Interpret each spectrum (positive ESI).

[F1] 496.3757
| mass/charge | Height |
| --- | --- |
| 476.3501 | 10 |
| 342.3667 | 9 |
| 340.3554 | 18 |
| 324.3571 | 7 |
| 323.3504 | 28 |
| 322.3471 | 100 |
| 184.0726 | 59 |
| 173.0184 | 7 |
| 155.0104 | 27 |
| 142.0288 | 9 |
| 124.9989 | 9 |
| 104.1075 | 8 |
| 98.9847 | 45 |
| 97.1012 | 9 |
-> Ion C25H55NO6P+, likely [M+H]+ of C25H54NO6P; structure open. Class: Glycerophospholipids. (p = 0.76). RT = 5.3 min.
Fragment ions: 97.1012 C7H13+ | 98.9847 H4O4P+ | 104.1075 C5H14NO+ | 124.9989 C2H6O4P+ | 155.0104 C3H8O5P+ | 184.0726 C5H15NO4P+ | 322.3471 C22H44N+ | 340.3554 C22H46NO+

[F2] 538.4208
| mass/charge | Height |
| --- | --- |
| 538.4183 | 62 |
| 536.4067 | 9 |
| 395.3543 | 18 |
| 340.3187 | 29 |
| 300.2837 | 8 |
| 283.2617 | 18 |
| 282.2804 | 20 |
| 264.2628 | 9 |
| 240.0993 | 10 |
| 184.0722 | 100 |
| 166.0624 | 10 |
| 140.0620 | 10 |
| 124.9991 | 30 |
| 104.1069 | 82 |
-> Small ions: 104.1069 C5H14NO+. Often a marker: 104.1069 (choline); isomers are possible. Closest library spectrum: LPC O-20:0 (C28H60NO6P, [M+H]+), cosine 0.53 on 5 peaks; too weak to name it. RT = 5.4 min

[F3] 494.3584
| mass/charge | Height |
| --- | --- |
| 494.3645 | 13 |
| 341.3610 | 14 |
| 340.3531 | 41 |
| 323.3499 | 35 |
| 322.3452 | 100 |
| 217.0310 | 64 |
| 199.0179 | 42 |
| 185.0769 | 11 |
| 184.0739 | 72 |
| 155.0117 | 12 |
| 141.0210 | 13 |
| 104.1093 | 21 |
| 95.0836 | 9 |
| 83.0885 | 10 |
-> The ion is C25H53NO6P+. A better scan would help confirm this. RT = 5.4 min

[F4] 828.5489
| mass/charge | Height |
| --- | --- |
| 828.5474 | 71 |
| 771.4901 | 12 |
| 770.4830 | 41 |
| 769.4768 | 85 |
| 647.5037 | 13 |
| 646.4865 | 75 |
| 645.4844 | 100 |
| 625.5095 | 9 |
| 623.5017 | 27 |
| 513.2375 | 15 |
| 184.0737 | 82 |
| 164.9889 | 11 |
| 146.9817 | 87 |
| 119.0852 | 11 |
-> A weak lead: PC 38:6, C46H80NO8P, [M+Na]+. (p = 0.63). RT = 5.6 min.
Fragment ions: 119.0852 C9H11+ | 146.9817 C2H5NaO4P+ | 513.2375 C27H39NaO6P+ | 769.4768 C43H71NaO8P+ (loss of C3H9N) | 771.4901 C43H73NaO8P+ (loss of C3H7N) | 828.5474 C46H80NNaO8P+ (precursor)

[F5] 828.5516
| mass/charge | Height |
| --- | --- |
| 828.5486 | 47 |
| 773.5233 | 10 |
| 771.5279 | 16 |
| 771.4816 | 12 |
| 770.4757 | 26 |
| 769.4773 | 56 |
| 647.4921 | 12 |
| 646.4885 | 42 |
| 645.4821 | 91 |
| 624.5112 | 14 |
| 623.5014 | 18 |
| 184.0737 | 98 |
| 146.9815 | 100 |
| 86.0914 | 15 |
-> Tentative composition C46H80NNaO8P+. (p = 0.76). RT = 5.7 min.
Fragment ions: 146.9815 C2H5NaO4P+ | 769.4773 C43H71NaO8P+ (loss of C3H9N) | 770.4757 C42H70NNaO8P+ (loss of C4H10) | 828.5486 C46H80NNaO8P+ (precursor)

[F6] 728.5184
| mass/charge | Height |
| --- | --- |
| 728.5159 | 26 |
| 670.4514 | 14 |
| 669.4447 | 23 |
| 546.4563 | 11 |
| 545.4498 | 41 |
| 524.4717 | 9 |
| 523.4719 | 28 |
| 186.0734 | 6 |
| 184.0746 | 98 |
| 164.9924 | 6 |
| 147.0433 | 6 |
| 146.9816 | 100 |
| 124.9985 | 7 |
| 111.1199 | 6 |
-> Tentative composition C38H76NNaO8P+. Class: Glycerophospholipids. (p = 0.75). RT = 5.8 min.
Fragment ions: 146.9816 C2H5NaO4P+ | 147.0433 C9H7O2+ | 164.9924 C2H7NaO5P+ | 184.0746 C12H10NO+ | 186.0734 C6H13NNaO4+ | 669.4447 C35H67NaO8P+ (loss of C3H9N) | 728.5159 C38H76NNaO8P+ (precursor)

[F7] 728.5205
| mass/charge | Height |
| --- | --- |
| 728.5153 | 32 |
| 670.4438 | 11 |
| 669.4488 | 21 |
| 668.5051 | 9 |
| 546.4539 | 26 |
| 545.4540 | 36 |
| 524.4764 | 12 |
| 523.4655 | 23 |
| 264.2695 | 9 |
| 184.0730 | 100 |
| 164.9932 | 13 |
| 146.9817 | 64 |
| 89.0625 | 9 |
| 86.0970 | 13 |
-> Probably PC 32:3, C40H74NO8P, as [M+H]+. (p = 0.76). RT = 5.9 min.
Fragment ions: 86.0970 C5H12N+ | 184.0730 C5H15NO4P+ | 264.2695 C18H34N+ | 545.4540 C35H61O4+ | 546.4539 C34H60NO4+ | 669.4488 C37H66O8P+ (loss of C3H9N) | 670.4438 C36H65NO8P+ (loss of C4H10) | 728.5153 C40H75NO8P+ (precursor)

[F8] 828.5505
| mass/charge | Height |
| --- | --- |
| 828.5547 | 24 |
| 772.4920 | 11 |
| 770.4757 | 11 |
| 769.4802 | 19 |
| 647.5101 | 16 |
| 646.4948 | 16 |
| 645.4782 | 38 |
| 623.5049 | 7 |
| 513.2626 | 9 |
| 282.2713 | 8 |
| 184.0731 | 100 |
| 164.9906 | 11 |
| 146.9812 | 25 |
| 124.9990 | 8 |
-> Ion C48H79NO8P+, likely [M+H]+ of C48H78NO8P; structure open. Class: Glycerophospholipids. (p = 0.76). RT = 5.9 min.
Fragment ions: 124.9990 C2H6O4P+ | 184.0731 C5H15NO4P+ | 513.2626 C26H42O8P+ | 623.5049 C41H67O4+ | 769.4802 C45H70O8P+ (loss of C3H9N) | 770.4757 C44H69NO8P+ (loss of C4H10) | 772.4920 C44H71NO8P+ (loss of C4H8) | 828.5547 C48H79NO8P+ (precursor)

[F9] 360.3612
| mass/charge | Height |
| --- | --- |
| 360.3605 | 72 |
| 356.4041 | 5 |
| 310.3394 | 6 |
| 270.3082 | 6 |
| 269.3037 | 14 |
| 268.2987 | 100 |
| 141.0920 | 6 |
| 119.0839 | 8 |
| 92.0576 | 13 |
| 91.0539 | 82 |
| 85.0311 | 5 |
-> Candidate ion formulas, none certain: C25H46N+ 0.69. Assuming C25H46N+: main product ions: 268.2987 C18H38N+, 91.0539 C7H7+. RT = 6.1 min

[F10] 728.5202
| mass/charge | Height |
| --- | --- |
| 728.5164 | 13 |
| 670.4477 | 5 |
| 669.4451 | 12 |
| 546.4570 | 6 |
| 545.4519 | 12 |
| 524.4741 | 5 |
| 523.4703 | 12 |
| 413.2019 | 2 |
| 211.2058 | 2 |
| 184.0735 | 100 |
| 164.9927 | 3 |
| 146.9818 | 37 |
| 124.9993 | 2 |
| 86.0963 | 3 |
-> Tentative composition C38H76NNaO8P+. (p = 0.87). RT = 6.1 min.
Fragment ions: 146.9818 C2H5NaO4P+ | 545.4519 C33H62NaO4+ | 669.4451 C35H67NaO8P+ (loss of C3H9N) | 728.5164 C38H76NNaO8P+ (precursor)

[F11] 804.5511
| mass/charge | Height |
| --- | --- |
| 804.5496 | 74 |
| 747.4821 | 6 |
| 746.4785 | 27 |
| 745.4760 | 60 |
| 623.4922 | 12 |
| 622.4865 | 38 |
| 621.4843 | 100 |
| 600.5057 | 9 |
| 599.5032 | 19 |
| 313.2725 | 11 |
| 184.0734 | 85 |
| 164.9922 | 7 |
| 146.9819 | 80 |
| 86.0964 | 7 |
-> A weak lead: PC 36:4, C44H80NO8P, [M+Na]+. (p = 0.61). RT = 6.1 min.
Fragment ions: 86.0964 C5H12N+ | 146.9819 C2H5NaO4P+ | 164.9922 C2H7NaO5P+ | 313.2725 C19H37O3+ | 745.4760 C41H71NaO8P+ (loss of C3H9N) | 804.5496 C44H80NNaO8P+ (precursor)

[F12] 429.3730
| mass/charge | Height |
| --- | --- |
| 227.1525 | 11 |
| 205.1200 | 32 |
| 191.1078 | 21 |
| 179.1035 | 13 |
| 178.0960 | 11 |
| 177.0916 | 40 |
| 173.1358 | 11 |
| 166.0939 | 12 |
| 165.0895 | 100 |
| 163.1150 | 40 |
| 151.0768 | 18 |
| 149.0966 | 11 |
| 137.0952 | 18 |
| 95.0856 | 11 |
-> The ion is C29H49O2+. RT = 6.7 min

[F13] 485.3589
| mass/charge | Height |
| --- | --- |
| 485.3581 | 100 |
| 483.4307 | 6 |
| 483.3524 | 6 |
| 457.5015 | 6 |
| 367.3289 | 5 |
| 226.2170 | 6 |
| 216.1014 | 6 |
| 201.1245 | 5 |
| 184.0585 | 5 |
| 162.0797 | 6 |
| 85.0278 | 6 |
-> Tentative composition C29H50NaO4+. Another ion of the same compound would help confirm this. RT = 7.1 min

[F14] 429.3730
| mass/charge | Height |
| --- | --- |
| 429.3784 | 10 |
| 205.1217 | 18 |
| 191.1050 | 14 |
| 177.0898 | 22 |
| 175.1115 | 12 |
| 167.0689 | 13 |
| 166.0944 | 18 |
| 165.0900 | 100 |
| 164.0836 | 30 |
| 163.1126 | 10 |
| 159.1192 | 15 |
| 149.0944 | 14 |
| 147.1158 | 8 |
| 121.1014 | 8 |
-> The ion is C29H49O2+. A better scan would help confirm this. (p = 0.97). RT = 7.1 min.
Fragment ions: 121.1014 C9H13+ | 147.1158 C11H15+ | 164.0836 C10H12O2+• | 165.0900 C10H13O2+ | 175.1115 C12H15O+ | 177.0898 C11H13O2+ | 205.1217 C13H17O2+

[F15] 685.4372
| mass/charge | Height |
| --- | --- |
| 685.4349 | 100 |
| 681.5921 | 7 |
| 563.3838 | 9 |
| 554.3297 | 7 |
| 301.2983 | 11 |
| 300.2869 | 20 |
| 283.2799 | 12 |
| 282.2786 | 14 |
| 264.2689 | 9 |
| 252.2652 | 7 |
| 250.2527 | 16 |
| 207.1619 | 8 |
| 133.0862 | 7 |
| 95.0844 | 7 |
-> Tentative composition C42H63NaO4P+. Another ion of the same compound would help confirm this. RT = 7.4 min

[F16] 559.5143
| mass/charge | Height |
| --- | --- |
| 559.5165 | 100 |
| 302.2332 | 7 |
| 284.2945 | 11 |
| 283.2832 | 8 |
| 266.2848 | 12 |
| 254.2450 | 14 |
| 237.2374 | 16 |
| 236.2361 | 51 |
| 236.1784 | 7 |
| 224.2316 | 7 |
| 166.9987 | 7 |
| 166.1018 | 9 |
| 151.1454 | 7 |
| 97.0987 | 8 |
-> Tentative composition C34H68N2NaO2+. Another ion of the same compound would help confirm this. RT = 7.5 min

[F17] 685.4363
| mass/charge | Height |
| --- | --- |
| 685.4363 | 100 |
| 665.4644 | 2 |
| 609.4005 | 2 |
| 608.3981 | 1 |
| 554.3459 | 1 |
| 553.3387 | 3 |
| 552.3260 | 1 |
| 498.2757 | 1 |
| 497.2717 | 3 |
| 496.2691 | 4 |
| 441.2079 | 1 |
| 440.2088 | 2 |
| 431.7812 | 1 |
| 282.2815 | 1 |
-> Tentative composition C42H63NaO4P+. Another ion of the same compound would help confirm this. RT = 7.5 min

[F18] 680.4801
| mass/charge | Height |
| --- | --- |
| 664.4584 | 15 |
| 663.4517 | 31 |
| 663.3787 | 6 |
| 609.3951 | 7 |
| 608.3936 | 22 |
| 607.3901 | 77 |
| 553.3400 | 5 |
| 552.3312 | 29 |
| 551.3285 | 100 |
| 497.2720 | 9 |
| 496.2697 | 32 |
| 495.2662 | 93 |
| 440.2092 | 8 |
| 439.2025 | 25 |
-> [M+NH4]+ of C42H63O4P, probably Tris(2,4-di-tert-butylphenyl)phosphate, CC(C)(C)c1ccc(OP(=O)(Oc2ccc(C(C)(C)C)cc2C(C)(C)C)Oc2ccc(C(C)(C)C)cc2C(C)(C)C)c(C(C)(C)C)c1. (p = 0.80). RT = 7.6 min.
Candidates for C42H63O4P [M+NH4]+, with the chance of each: 80% Tris(2,4-di-tert-butylphenyl)phosphate, CC(C)(C)c1ccc(OP(=O)(Oc2ccc(C(C)(C)C)cc2C(C)(C)C)Oc2ccc(C(C)(C)C)cc2C(C)(C)C)c(C(C)(C)C)c1 | 20% none of these
Fragment ions: 439.2025 C26H32O4P+ | 495.2662 C30H40O4P+ | 551.3285 C34H48O4P+ | 553.3400 C34H50O4P+ | 607.3901 C38H56O4P+ (loss of C4H11N) | 663.4517 C42H64O4P+ (loss of NH3) | 664.4584 C42H65O4P+•

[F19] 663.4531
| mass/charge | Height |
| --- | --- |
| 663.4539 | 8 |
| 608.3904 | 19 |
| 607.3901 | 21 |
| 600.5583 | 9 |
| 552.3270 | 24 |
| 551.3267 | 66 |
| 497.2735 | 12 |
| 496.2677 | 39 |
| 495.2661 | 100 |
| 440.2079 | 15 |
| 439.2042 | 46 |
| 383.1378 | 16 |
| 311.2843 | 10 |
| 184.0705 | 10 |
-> Tentatively Tris(2,4-di-tert-butylphenyl)phosphate, CC(C)(C)c1ccc(OP(=O)(Oc2ccc(C(C)(C)C)cc2C(C)(C)C)Oc2ccc(C(C)(C)C)cc2C(C)(C)C)c(C(C)(C)C)c1 (C42H63O4P, [M+H]+). (p = 0.51). RT = 7.6 min.
Candidates for C42H63O4P [M+H]+, with the chance of each: 51% Tris(2,4-di-tert-butylphenyl)phosphate, CC(C)(C)c1ccc(OP(=O)(Oc2ccc(C(C)(C)C)cc2C(C)(C)C)Oc2ccc(C(C)(C)C)cc2C(C)(C)C)c(C(C)(C)C)c1 | 49% none of these
Fragment ions: 439.2042 C26H32O4P+ | 495.2661 C30H40O4P+ | 551.3267 C34H48O4P+ | 607.3901 C38H56O4P+ (loss of C4H8) | 663.4539 C42H64O4P+ (precursor)

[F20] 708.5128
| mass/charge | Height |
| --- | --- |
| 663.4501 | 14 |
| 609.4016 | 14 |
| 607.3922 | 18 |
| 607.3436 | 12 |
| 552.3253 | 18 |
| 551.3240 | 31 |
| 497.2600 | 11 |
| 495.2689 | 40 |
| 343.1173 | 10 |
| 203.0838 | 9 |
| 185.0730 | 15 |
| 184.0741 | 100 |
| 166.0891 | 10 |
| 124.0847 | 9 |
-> A weak lead: PS O-31:0, C37H74NO9P, [M+H]+. A better scan would help confirm this. (p = 0.66). RT = 7.6 min.
Fragment ions: 184.0741 C5H15NO4P+ | 203.0838 C9H16O3P+ | 495.2689 C23H44O9P+

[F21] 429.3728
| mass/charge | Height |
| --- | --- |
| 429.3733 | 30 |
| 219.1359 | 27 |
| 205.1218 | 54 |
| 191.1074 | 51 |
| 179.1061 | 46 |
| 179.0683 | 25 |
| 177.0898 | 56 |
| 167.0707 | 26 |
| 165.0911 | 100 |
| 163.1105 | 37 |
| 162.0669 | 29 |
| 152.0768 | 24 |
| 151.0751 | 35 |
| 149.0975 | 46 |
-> Tentative composition C29H49O2+. (p = 0.58). RT = 7.6 min.
Candidates, with the chance of each: 30% Cc1c(C)c2c(c(C)c1O)C=CC(C)(CCCC(C)CCCC(C)CCCC(C)C)O2 as [M+H]+ | 7% Tocopherylquinone, CC1=C(C)C(=O)C(CCC(C)(O)CCCC(C)CCCC(C)CCCC(C)C)=C(C)C1=O as [M+H-H2O]+ | 63% none of these
Fragment ions: 151.0751 C9H11O2+ | 162.0669 C10H10O2+• | 163.1105 C11H15O+ | 165.0911 C10H13O2+ | 177.0898 C11H13O2+ | 179.1061 C11H15O2+ | 191.1074 C12H15O2+ | 205.1218 C13H17O2+ | 429.3733 C29H49O2+ (precursor)

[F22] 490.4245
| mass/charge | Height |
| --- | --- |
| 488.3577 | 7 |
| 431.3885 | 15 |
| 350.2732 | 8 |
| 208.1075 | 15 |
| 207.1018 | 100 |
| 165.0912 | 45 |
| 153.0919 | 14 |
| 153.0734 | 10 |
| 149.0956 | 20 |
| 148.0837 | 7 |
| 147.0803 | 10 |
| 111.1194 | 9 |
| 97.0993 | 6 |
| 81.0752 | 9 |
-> [M+NH4]+ of C31H52O3; a weak lead is alpha-TOCHOPHERYL ACETATE, CC(=O)Oc1c(C)c(C)c2c(c1C)CCC(C)(CCCC(C)CCCC(C)CCCC(C)C)O2 or something close to it. Class: Prenol lipids. (p = 0.59). RT = 7.7 min.
Candidates for C31H52O3 [M+NH4]+, with the chance of each: 59% alpha-TOCHOPHERYL ACETATE, CC(=O)Oc1c(C)c(C)c2c(c1C)CCC(C)(CCCC(C)CCCC(C)CCCC(C)C)O2 | 5% CCCCCCCCCCCCCCCCC1(C)CCc2c(C)c(OC(C)=O)c(C)c(C)c2O1 | 4% CC(=O)Oc1c(C)c(C)c2c(c1C)CCC(C)(CCCCC(C)CCCC(C)CCC(C)C)O2 | 3% CCC(C)CCCC(C)CCCC(C)CCC1(C)CCc2c(C)c(OC(C)=O)c(C)c(C)c2O1 | 3% CCC(CCCC(C)CCCC(C)C)CCC1(C)CCc2c(C)c(OC(C)=O)c(C)c(C)c2O1 | 26% none of these
Fragment ions: 147.0803 C10H11O+ | 149.0956 C10H13O+ | 165.0912 C10H13O2+ | 207.1018 C12H15O3+ | 431.3885 C29H51O2+ (loss of C2H5NO)

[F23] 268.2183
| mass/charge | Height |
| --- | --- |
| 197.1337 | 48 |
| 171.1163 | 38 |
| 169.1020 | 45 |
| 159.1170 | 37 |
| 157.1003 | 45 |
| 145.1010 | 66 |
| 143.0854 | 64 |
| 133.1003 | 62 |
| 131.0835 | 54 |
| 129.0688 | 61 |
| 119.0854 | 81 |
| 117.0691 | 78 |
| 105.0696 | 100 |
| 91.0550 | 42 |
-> No confident match or formula. RT = 7.8 min

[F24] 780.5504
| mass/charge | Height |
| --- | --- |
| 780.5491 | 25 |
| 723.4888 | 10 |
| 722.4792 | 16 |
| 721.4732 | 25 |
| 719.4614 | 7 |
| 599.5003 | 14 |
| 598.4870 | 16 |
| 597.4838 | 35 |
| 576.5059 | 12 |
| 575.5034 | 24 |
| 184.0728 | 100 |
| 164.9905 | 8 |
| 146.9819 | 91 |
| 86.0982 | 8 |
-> Tentative composition C42H80NNaO8P+. Class: Glycerophospholipids. (p = 0.62). RT = 7.8 min.
Fragment ions: 146.9819 C2H5NaO4P+ | 721.4732 C39H71NaO8P+ (loss of C3H9N) | 723.4888 C39H73NaO8P+ (loss of C3H7N) | 780.5491 C42H80NNaO8P+ (precursor)

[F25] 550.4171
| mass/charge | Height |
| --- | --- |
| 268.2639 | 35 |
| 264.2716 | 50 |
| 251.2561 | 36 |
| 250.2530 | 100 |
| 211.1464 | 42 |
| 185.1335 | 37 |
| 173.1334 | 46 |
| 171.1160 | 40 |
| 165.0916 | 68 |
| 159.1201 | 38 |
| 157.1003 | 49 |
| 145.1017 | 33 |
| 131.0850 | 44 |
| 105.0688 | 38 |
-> Small ions: 171.1160 C13H15+, 165.0916 C10H13O2+, 157.1003 C12H13+, 145.1017 C11H13+, 131.0850 C10H11+. RT = 7.8 min

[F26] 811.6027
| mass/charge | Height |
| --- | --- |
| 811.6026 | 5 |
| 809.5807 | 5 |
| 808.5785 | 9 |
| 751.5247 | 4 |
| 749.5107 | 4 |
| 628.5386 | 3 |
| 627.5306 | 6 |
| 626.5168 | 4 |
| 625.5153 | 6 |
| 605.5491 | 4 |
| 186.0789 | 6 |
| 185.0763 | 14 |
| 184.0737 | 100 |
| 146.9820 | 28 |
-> Probably PC 38:4, C46H84NO8P, as [M+H]+. The selected precursor is its M+1 isotope peak. (p = 0.78). RT = 8.0 min

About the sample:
Organism or sample type: Mus musculus
Acquired on: impact
This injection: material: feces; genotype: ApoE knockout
Title: ApoE-Knockout Mice Hypoxia Antibiotics
MassIVE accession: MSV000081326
